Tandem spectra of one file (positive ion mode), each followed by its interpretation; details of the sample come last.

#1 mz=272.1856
57.070	8	C4H9+
81.070	10	C6H9+ loss of C8H17NO4
95.086	11	C7H11+ loss of C7H15NO4
109.101	12	C8H13+ loss of C6H13NO4
136.121	8
139.075	27	C8H11O2+ loss of C6H15NO2
149.060	31	C9H9O2+ loss of C5H17NO2
149.132	8	C11H17+ loss of C3H9NO4
153.091	10	C9H13O2+ loss of C5H13NO2
163.075	11
167.070	13
177.127	23	C12H17O+ loss of C2H9NO3
181.086	34
187.112	9	C13H15O+ loss of CH11NO3
191.070	8
195.102	13	C11H15O3+ loss of C3H11NO
195.138	56	C12H19O2+ loss of C2H7NO2
198.110	8
205.086	10
205.123	32	C13H17O2+ loss of CH9NO2
209.096	10
216.192	16
216.204	10
222.157	10
223.097	100
223.133	39	C13H19O3+ loss of CH7NO
236.173	11
237.148	18	C14H21O3+ loss of H2O + NH3
237.185	26
240.167	8
241.143	47	C13H21O4+ loss of CH5N
254.127	7
254.184	9
255.123	10
255.159	35	C14H23O4+ loss of NH3
255.195	13
Interpretation: Best ion formula, uncertain: C14H26NO4+. Estimated probability 0.79. tR 18.0 min.

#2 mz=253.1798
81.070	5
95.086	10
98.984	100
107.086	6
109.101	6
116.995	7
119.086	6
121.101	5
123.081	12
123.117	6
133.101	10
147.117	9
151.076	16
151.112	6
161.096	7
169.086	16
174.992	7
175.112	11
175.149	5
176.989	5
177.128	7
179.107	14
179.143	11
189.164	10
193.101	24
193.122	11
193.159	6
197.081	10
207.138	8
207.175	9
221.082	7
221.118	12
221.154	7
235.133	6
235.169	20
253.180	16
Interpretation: C15H25O3+; most likely C15H24O3 as [M+H]+. No structure assigned. tR 18.4 min.

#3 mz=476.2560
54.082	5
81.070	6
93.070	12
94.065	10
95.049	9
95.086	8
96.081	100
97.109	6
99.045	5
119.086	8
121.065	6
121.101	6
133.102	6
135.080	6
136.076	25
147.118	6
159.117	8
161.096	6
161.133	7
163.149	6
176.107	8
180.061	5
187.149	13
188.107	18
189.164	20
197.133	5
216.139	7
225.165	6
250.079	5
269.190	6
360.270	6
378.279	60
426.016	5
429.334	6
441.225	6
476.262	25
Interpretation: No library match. Ranked ion formulas (unconfirmed): C26H39NO5P+ (100% of fragment height). Precursor loses H3PO4 to 378.279. Low-mass fragments fit 159.117 C12H15+, 136.076 C8H10NO+, 135.080 C9H11O+, 133.102 C10H13+, 121.101 C9H13+, 121.065 C8H9O+, 119.086 C9H11+, 96.081 C6H10N+, 95.086 C7H11+, 95.049 C6H7O+, 94.065 C6H8N+, 93.070 C7H9+, 81.070 C6H9+. tR 18.5 min.

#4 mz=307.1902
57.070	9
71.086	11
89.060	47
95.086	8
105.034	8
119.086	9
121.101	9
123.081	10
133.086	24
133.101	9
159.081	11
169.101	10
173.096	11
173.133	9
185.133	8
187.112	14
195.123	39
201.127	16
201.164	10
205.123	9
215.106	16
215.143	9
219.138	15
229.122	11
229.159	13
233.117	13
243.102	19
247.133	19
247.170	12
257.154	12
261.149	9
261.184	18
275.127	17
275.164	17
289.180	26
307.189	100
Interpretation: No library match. No confident formula. Precursor loses H2O to 289.180, CH4O to 275.164, CH2O2 to 261.184, C2H4O2 to 247.170. Low-mass fragments fit 173.133 C13H17+, 133.101 C10H13+, 133.086 C6H13O3+, 123.081 C8H11O+, 121.101 C9H13+, 119.086 C9H11+, 95.086 C7H11+, 89.060 C4H9O2+, 71.086 C5H11+, 57.070 C4H9+. tR 18.8 min.

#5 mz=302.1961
95.086	7	C7H11+
109.101	7	C8H13+ loss of C7H15NO5
111.081	5	C7H11O+ loss of C8H17NO4
121.101	5	C9H13+ loss of C6H15NO5
123.117	6	C9H15+ loss of C6H13NO5
143.070	6	C7H11O3+ loss of C8H17NO2
147.117	4	C11H15+ loss of C4H13NO5
161.081	4	C7H13O4+ loss of C8H15NO
169.105	4
175.096	6	C8H15O4+ loss of C7H13NO
183.138	100	C11H19O2+ loss of C4H9NO3
189.163	13	C14H21+ loss of CH7NO5
207.174	5	C14H23O+ loss of CH5NO4
221.117	5	C13H17O3+ loss of C2H11NO2
235.133	5	C14H19O3+ loss of CH9NO2
235.169	10
249.185	4
253.144	7	C14H21O4+ loss of CH7NO
253.180	60
257.175	5	C14H25O4+ loss of CH3NO
267.195	7
302.196	11	C15H28NO5+ precursor
Interpretation: C15H28NO5+; most likely C15H24O5 as [M+NH4]+. No structure assigned. Estimated probability 0.83. tR 18.9 min.

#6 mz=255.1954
57.070	6	C4H9+ loss of C11H18O3
69.070	6	C5H9+ loss of C10H18O3
83.086	12	C6H11+ loss of C9H16O3
93.070	6	C7H9+ loss of C8H18O3
95.086	8	C7H11+ loss of C8H16O3
97.101	15	C7H13+ loss of C8H14O3
107.086	8	C8H11+ loss of C7H16O3
109.101	9	C8H13+ loss of C7H14O3
121.101	15	C9H13+ loss of C6H14O3
123.080	6	C8H11O+ loss of C7H16O2
123.117	6	C9H15+ loss of C6H12O3
125.060	9	C7H9O2+ loss of C8H18O
135.080	8	C9H11O+ loss of C6H16O2
135.117	16	C10H15+ loss of C5H12O3
139.075	16	C8H11O2+ loss of C7H16O
149.096	6
149.133	22	C11H17+ loss of C4H10O3
151.148	11	C11H19+ loss of C4H8O3
153.055	9
153.091	7	C9H13O2+ loss of C6H14O
153.127	6	C10H17O+ loss of C5H10O2
159.117	14	C12H15+ loss of C3H12O3
163.112	10
165.091	14
167.070	11
167.143	8	C11H19O+ loss of C4H8O2
177.127	55	C12H17O+ loss of C3H10O2
181.086	6
187.112	7
191.180	8	C14H23+ loss of CH2O2 + H2O
195.138	32	C12H19O2+ loss of C3H8O
205.122	77
223.133	100
237.149	9
237.185	10	C15H25O2+ loss of H2O
241.144	10
Interpretation: C15H27O3+; most likely C15H26O3 as [M+H]+. No structure assigned. Estimated probability 0.77. tR 18.9 min.

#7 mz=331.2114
95.085	44	C7H11+
98.984	93
101.060	33	C5H9O2+
109.065	26	C7H9O+
111.044	71	C6H7O2+
115.075	54	C6H11O2+
121.101	34	C9H13+
129.055	80	C6H9O3+
135.117	47	C10H15+ loss of C7H16O6
143.070	51	C7H11O3+ loss of C10H20O3
147.065	45	C6H11O4+ loss of C11H20O2
147.117	27	C11H15+ loss of C6H16O6
153.127	38	C10H17O+ loss of C7H14O5
161.081	67	C7H13O4+ loss of C10H18O2
171.117	43	C13H15+ loss of C4H16O6
183.117	43	C14H15+ loss of C3H16O6
187.112	28
197.132	39	C15H17+ loss of C2H14O6
211.148	31	C16H19+ loss of CH12O6
221.153	33	C14H21O2+ loss of C3H10O4
229.123	27	C15H17O2+ loss of C2H14O4
239.143	29
253.158	27
257.154	64
263.201	54
267.175	31
271.132	45
271.170	69
281.154	35
285.185	66
295.171	33
299.127	36
299.164	42
313.143	39
313.180	100
331.209	94	C17H31O6+ precursor
Interpretation: C17H31O6+; most likely C17H30O6 as [M+H]+. No structure assigned. Class: Fatty Acyls. This scan alone may not settle the call. Estimated probability 0.90. tR 19.1 min.

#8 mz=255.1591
67.054	4	C5H7+ loss of C9H16O4
81.070	11	C6H9+ loss of C8H14O4
83.049	10	C5H7O+ loss of C9H16O3
93.070	6	C7H9+ loss of C7H14O4
95.086	10	C7H11+ loss of C7H12O4
97.065	5	C6H9O+ loss of C8H14O3
107.086	10	C8H11+ loss of C6H12O4
111.044	46	C6H7O2+ loss of C8H16O2
121.101	5	C9H13+ loss of C5H10O4
123.117	7	C9H15+ loss of C5H8O4
125.060	5	C7H9O2+ loss of C7H14O2
135.117	9	C10H15+ loss of C4H8O4
139.076	5	C8H11O2+ loss of C6H12O2
145.101	12	C11H13+ loss of C3H10O4
149.133	20	C11H17+ loss of C3H6O4
159.117	15	C12H15+ loss of C2H8O4
167.143	90	C11H19O+ loss of C3H4O3
169.101	6	C13H13+ loss of CH10O4
177.128	21	C12H17O+ loss of C2H6O3
187.112	12	C13H15O+ loss of CH8O3
195.138	44	C12H19O2+ loss of C2H4O2
205.122	29	C13H17O2+ loss of CH6O2
223.133	47	C13H19O3+ loss of CH4O
241.144	100	C13H21O4+ loss of CH2
255.159	5	C14H23O4+ precursor
Interpretation: C14H23O4+; most likely C14H22O4 as [M+H]+. No structure assigned. Estimated probability 0.81. tR 19.1 min.

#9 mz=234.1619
55.055	4	C4H7+ loss of C8H18ClNO
57.070	3	C4H9+ loss of C8H16ClNO
67.054	1	C5H7+ loss of C7H18ClNO
69.070	5	C5H9+ loss of C7H16ClNO
71.086	2	C5H11+ loss of C7H14ClNO
81.070	6	C6H9+ loss of C6H16ClNO
83.086	15	C6H11+ loss of C6H14ClNO
85.065	1	C5H9O+ loss of C7H16ClN
86.060	2	C4H8NO+ loss of C8H17Cl
88.076	1	C4H10NO+ loss of C8H15Cl
93.070	3	C7H9+ loss of C5H16ClNO
95.086	5	C7H11+ loss of C5H14ClNO
97.065	4	C6H9O+ loss of C6H16ClN
97.101	12	C7H13+ loss of C5H12ClNO
100.076	6	C5H10NO+ loss of C7H15Cl
107.086	5	C8H11+ loss of C4H14ClNO
109.101	2	C8H13+ loss of C4H12ClNO
111.081	5	C7H11O+ loss of C5H14ClN
111.117	1	C8H15+ loss of C4H10ClNO
114.091	7	C6H12NO+ loss of C6H13Cl
121.101	5	C9H13+ loss of C3H12ClNO
123.117	2	C9H15+ loss of C3H10ClNO
125.096	6	C8H13O+ loss of C4H12ClN
128.107	4	C7H14NO+ loss of C5H11Cl
135.117	2
137.133	1	C10H17+ loss of C2H8ClNO
139.112	1
139.148	3	C10H19+ loss of C2H6ClNO
142.123	2	C8H16NO+ loss of C4H9Cl
156.175	1	C10H22N+ loss of C2H3ClO
163.148	23
181.159	12
198.185	17	C12H24NO+ loss of HCl
203.128	5
217.107	1
234.162	100	C12H25ClNO+ precursor
Interpretation: Best ion formula, uncertain: C12H25ClNO+. Estimated probability 0.79. tR 19.3 min.

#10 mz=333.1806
165.055	100	C9H9O3+ loss of C9H16N2O
273.149	5	C17H21O3+ loss of CH4N2O
315.195	6
333.184	7	C18H25N2O4+ precursor
Interpretation: [M+H]+ of C18H24N2O4; probably Isoxaben, CCC(C)(CC)c1cc(NC(=O)c2c(OC)cccc2OC)on1 or a near isomer. Estimated probability 0.82. tR 19.7 min.
Structure candidates for C18H24N2O4 [M+H]+, most likely first: Isoxaben, CCC(C)(CC)c1cc(NC(=O)c2c(OC)cccc2OC)on1 (0.18); other (0.82)

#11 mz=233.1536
57.070	19	C4H9+ loss of C11H12O2
69.070	6	C5H9+ loss of C10H12O2
71.086	39	C5H11+ loss of C10H10O2
85.101	21	C6H13+ loss of C9H8O2
89.060	46
95.086	8	C7H11+ loss of C8H10O2
107.070	46
107.086	7	C8H11+ loss of C7H10O2
111.044	12	C6H7O2+ loss of C9H14
115.076	5	C6H11O2+ loss of C9H10
119.086	17	C9H11+ loss of C6H10O2
121.101	16	C9H13+ loss of C6H8O2
123.117	8	C9H15+ loss of C6H6O2
131.085	8	C10H11+ loss of C5H10O2
133.101	19	C10H13+ loss of C5H8O2
135.080	5	C9H11O+ loss of C6H10O
135.117	8	C10H15+ loss of C5H6O2
145.101	18	C11H13+ loss of C4H8O2
147.117	5	C11H15+ loss of C4H6O2
159.080	19	C11H11O+ loss of C4H10O
159.117	28	C12H15+ loss of C3H6O2
173.096	18	C12H13O+ loss of C3H8O
173.133	21	C13H17+ loss of C2H4O2
177.091	6	C11H13O2+ loss of C4H8
184.142	9
187.112	6	C13H15O+ loss of C2H6O
187.148	31	C14H19+ loss of CH2O2
191.107	7	C12H15O2+ loss of C3H6
191.143	6	C13H19O+ loss of C2H2O
201.091	23
201.127	6	C14H17O+ loss of CH4O
205.122	6	C13H17O2+ loss of C2H4
205.159	7	C14H21O+ loss of CO
215.143	22	C15H19O+ loss of H2O
219.185	6
233.154	100	C15H21O2+ precursor
Interpretation: Ion formula C15H21O2+; adduct and structure open. Estimated probability 1.00. tR 20.0 min.

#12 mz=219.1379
57.070	7	C4H9+ loss of C10H10O2
69.070	6	C5H9+ loss of C9H10O2
89.060	15
95.049	16	C6H7O+ loss of C8H12O
95.086	5	C7H11+ loss of C7H8O2
101.060	8	C5H9O2+ loss of C9H10
101.096	8	C6H13O+ loss of C8H6O
105.070	5	C8H9+ loss of C6H10O2
107.086	5	C8H11+ loss of C6H8O2
109.101	5	C8H13+ loss of C6H6O2
119.085	9	C9H11+ loss of C5H8O2
121.101	7	C9H13+ loss of C5H6O2
131.086	8	C10H11+ loss of C4H8O2
133.101	6	C10H13+ loss of C4H6O2
135.080	7	C9H11O+ loss of C5H8O
135.117	8	C10H15+ loss of C4H4O2
141.000	26
145.101	12	C11H13+ loss of C3H6O2
149.096	9	C10H13O+ loss of C4H6O
159.002	59
159.081	17	C11H11O+ loss of C3H8O
159.117	21	C12H15+ loss of C2H4O2
161.133	6	C12H17+ loss of C2H2O2
163.075	7	C10H11O2+ loss of C4H8
163.112	5	C11H15O+ loss of C3H4O
173.096	7	C12H13O+ loss of C2H6O
173.132	26	C13H17+ loss of CH2O2
177.091	11	C11H13O2+ loss of C3H6
177.127	11	C12H17O+ loss of C2H2O
191.106	5	C12H15O2+ loss of C2H4
191.143	11	C13H19O+ loss of CO
201.013	16
201.127	18	C14H17O+ loss of H2O
201.164	7
216.775	10
219.138	100	C14H19O2+ precursor
Interpretation: C14H19O2+; most likely C14H18O2 as [M+H]+. No structure assigned. Estimated probability 0.83. tR 20.0 min.

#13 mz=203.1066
55.055	7	C4H7+ loss of C9H8O2
69.070	3	C5H9+ loss of C8H6O2
81.070	4	C6H9+ loss of C7H6O2
83.086	26	C6H11+ loss of C7H4O2
93.070	3	C7H9+ loss of C6H6O2
95.086	4	C7H11+ loss of C6H4O2
97.101	20
107.086	9	C8H11+ loss of C5H4O2
111.080	24	C7H11O+ loss of C6H4O
119.086	7	C9H11+ loss of C4H4O2
121.065	4	C8H9O+ loss of C5H6O
121.101	5	C9H13+ loss of C4H2O2
125.096	33
129.091	3
133.101	4	C10H13+ loss of C3H2O2
135.081	6	C9H11O+ loss of C4H4O
139.076	10	C8H11O2+ loss of C5H4
139.112	3
143.086	6	C11H11+ loss of C2H4O2
143.107	8
147.081	3	C10H11O+ loss of C3H4O
147.117	6	C11H15+ loss of C2O2
153.091	7	C9H13O2+ loss of C4H2
157.086	12
157.101	9	C12H13+ loss of CH2O2
157.122	5
159.081	5	C11H11O+ loss of C2H4O
159.117	5	C12H15+ loss of CO2
161.096	24	C11H13O+ loss of C2H2O
161.132	4
171.102	4
175.112	8	C12H15O+ loss of CO
185.096	9	C13H13O+ loss of H2O
185.133	9
189.112	37
203.107	100	C13H15O2+ precursor
Interpretation: Ion formula C13H15O2+; adduct and structure open. Estimated probability 0.98. tR 20.1 min.

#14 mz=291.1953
71.086	5	C5H11+
89.060	5
95.086	5	C7H11+ loss of C11H16O3
119.085	6	C9H11+ loss of C9H16O3
121.101	5	C9H13+ loss of C9H14O3
151.097	8
159.117	5	C12H15+ loss of C6H12O3
161.096	4	C11H13O+ loss of C7H14O2
171.117	6	C13H15+ loss of C5H12O3
173.133	4	C13H17+ loss of C5H10O3
189.164	5	C14H21+ loss of C4H6O3
199.148	4	C15H19+ loss of C3H8O3
203.143	5	C14H19O+ loss of C4H8O2
217.122	5	C14H17O2+ loss of C4H10O
217.159	4	C15H21O+ loss of C3H6O2
231.138	9	C15H19O2+ loss of C3H8O
231.175	6	C16H23O+ loss of C2H4O2
245.190	8	C17H25O+ loss of CH2O2
249.185	100	C16H25O2+ loss of C2H2O
259.133	8
259.169	8	C17H23O2+ loss of CH4O
263.202	4
273.149	4
273.185	8	C18H25O2+ loss of H2O
291.195	90	C18H27O3+ precursor
Interpretation: Ion formula C18H27O3+; adduct and structure open. This scan alone may not settle the call. Estimated probability 0.96. tR 20.5 min.

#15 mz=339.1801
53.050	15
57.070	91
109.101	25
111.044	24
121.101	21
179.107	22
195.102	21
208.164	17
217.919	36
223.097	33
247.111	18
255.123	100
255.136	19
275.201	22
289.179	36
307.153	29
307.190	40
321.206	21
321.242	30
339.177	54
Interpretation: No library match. Ranked ion formulas (unconfirmed): C18H27O6+ (63% of fragment height). The first would be C18H26O6 as [M+H]+. Assuming C18H27O6+: assigned ions: 307.153 C17H23O5+, 255.123 C13H19O5+, 223.097 C12H15O4+, 195.102 C11H15O3+, 179.107 C11H15O2+, 121.101 C9H13+, 111.044 C6H7O2+, 109.101 C8H13+, 57.070 C4H9+. Precursor loses CH4O to 307.153. tR 20.8 min.

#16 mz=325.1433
57.070	7	C4H9+
81.070	6	C6H9+
83.007	4
83.049	5	C5H7O+
90.128	5
95.086	7	C7H11+
107.086	6	C8H11+
109.101	9	C8H13+
119.086	5	C9H11+
121.101	6	C9H13+
124.147	4
167.085	19	C13H11+ loss of C7H10O4
172.135	5
173.133	5	C13H17+ loss of C7H4O4
179.086	8	C14H11+ loss of C6H10O4
195.080	28	C14H11O+ loss of C6H10O3
209.117	13	C12H17O3+ loss of C8H4O
217.893	15
223.075	100	C15H11O2+ loss of C5H10O2
233.060	24
236.891	5
237.112	21	C13H17O4+ loss of C7H4
251.070	99	C16H11O3+ loss of C4H10O
251.143	5	C18H19O+ loss of C2H2O3
255.123	11
265.158	6
275.201	7
279.102	26	C18H15O3+ loss of C2H6O
289.217	7
293.175	12
293.211	8
307.227	6
Interpretation: C20H21O4+; most likely C20H20O4 as [M+H]+. No structure assigned. Estimated probability 0.88. tR 20.9 min.

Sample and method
Source given for the study: environmental samples
Extract: PPL solid-phase extraction
Method: laboratory 24
Material: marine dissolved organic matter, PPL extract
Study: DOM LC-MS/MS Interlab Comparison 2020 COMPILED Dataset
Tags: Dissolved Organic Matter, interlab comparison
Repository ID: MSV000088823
